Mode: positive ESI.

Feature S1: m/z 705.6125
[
(70.0648,27) = C4H8N+
(115.0866,100) = C5H11N2O+
(116.0705,20) = C5H10NO2+
(133.0974,9) = C5H13N2O2+
(159.0765,4) = C6H11N2O3+
(291.2688,5) = C20H35O+
(387.3383,4) = C25H43N2O+
(406.3327,10) = C25H44NO3+
(423.3589,5) = C25H47N2O3+
(705.6130,52) = C43H81N2O5+ precursor
]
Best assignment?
C43H81N2O5+; most likely C43H80N2O5 as [M+H]+. No structure assigned. Elutes at 1386 s.
Ranked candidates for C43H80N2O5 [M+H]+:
  0.17 CCCCCCCCC=CCCCCCCCC(=O)OC(C=CCCCCCCCC)CCCCCCCCC(=O)NC(CCCN)C(=O)O
  0.08 CCCCCCCCC=CCCCCCCCC(=O)OC(CCCCCCCC=CCCCCCCCC)CC(=O)NC(CCCN)C(=O)O (in silico)
  0.04 CCCCCCC=CCC=CCCCCCCCCCC(=O)OC(CCCCCCCC)CCCCCCCC(=O)NC(CCCN)C(=O)O
  0.71 other

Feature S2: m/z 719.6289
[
(70.0648,26) = C4H8N+
(115.0867,100) = C5H11N2O+
(116.0706,19) = C5H10NO2+
(133.0974,9) = C5H13N2O2+
(159.0768,5) = C6H11N2O3+
(291.2690,6) = C20H35O+
(387.3376,5) = C25H43N2O+
(406.3337,14)
(423.3589,7) = C25H47N2O3+
(719.6289,59) = C44H83N2O5+ precursor
]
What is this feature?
C44H83N2O5+; most likely C44H82N2O5 as [M+H]+. No structure assigned. Elutes at 1418 s.
Ranked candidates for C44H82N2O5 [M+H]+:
  0.22 CCCCCCCCC=CC(CCCCCCCCC(=O)NC(CCCN)C(=O)O)OC(=O)CCCCCCCC=CCCCCCCCCC
  0.03 CCCCCCCCC=CCCCCCCCC(CC(=O)NC(CCCN)C(=O)O)OC(=O)CCCCCCCC=CCCCCCCCCC (in silico)
  0.75 other

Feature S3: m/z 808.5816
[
(86.0963,24) = C5H12N+
(146.9818,100) = C2H5NaO4P+
(184.0737,7)
(265.2520,6) = C18H33O+
(603.5344,7)
(625.5184,7)
(806.0759,3)
(808.5828,60) = C44H84NNaO8P+ precursor
]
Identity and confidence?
C44H84NNaO8P+; most likely C44H84NO8P as [M+Na]+. No structure assigned. Elutes at 1434 s.

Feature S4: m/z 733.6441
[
(84.0809,36) = C5H10N+
(116.0706,18) = C5H10NO2+
(129.1024,100) = C6H13N2O+
(147.1131,21) = C6H15N2O2+
(173.0924,7) = C7H13N2O3+
(406.3315,6) = C25H44NO3+
(419.3635,7) = C26H47N2O2+
(437.3745,21) = C26H49N2O3+
(455.3848,9) = C26H51N2O4+
(733.6440,66) = C45H85N2O5+ precursor
]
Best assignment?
C45H85N2O5+; most likely C45H84N2O5 as [M+H]+. No structure assigned. Elutes at 1384 s.
Ranked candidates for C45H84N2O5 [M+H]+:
  0.50 CCCCCCCCCC=CCCCCCCCC(=O)OC(C=CCCCCCCCCC)CCCCCCCCC(=O)NC(CCCN)C(=O)O
  0.50 other

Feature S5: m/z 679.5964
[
(70.0646,28) = C4H8N+
(115.0866,100) = C5H11N2O+
(133.0977,9) = C5H13N2O2+
(380.3180,3)
(679.5977,74) = C41H79N2O5+ precursor
]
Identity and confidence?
Tentatively CCCCCCCCC=CCCCCCCCC(=O)OC(CCCCCCCCC)CCCCCCCC(=O)NC(CCCN)C(=O)O or a related isomer (C41H78N2O5, [M+H]+). Elutes at 1407 s.
Ranked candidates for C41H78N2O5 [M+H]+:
  0.30 CCCCCCCCC=CC(CCCCCCC(=O)NC(CCCN)C(=O)O)OC(=O)CCCCCCCCCCCCCCCCC
  0.08 CCCCCCCCC=CCCCCCCCC(=O)OC(CCCCCCCCC)CCCCCCCC(=O)NC(CCCN)C(=O)O
  0.06 CCCCCCCCC=CC(CCCCCCCCC(=O)NC(CCCN)C(=O)O)OC(=O)CCCCCCCCCCCCCCC
  0.04 CCCCCCCCC=CCCCC(CCCCCCCC(=O)NC(CCCN)C(=O)O)OC(=O)CCCCCCCCCCCCC
  0.04 CCCCCCC=CC(CCCCCCC(=O)NC(CCCN)C(=O)O)OC(=O)CCCCCCCCCCCCCCCCCCC
  0.48 other

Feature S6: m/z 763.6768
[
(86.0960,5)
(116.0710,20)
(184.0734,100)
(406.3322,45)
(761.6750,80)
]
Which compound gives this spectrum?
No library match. No formula scored well. Fragments with one fitting formula: 116.0710 C5H10NO2+, 86.0960 C5H12N+. Elutes at 1409 s.

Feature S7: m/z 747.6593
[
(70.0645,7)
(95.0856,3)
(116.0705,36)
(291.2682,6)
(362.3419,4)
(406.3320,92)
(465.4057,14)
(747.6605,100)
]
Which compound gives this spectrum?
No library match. Ranked ion formulas (unconfirmed): C46H87N2O5+, score 0.67. Under C46H87N2O5+: fragments: 465.4057 C28H53N2O3+, 406.3320 C25H44NO3+, 291.2682 C20H35O+, 116.0705 C5H10NO2+, 70.0645 C4H8N+. Elutes at 1372 s.

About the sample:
Organism: Escherichia
Acquired on: impact II
Sample metadata: extract: Wet; strain: Cnat-2-31; medium: agar
Title: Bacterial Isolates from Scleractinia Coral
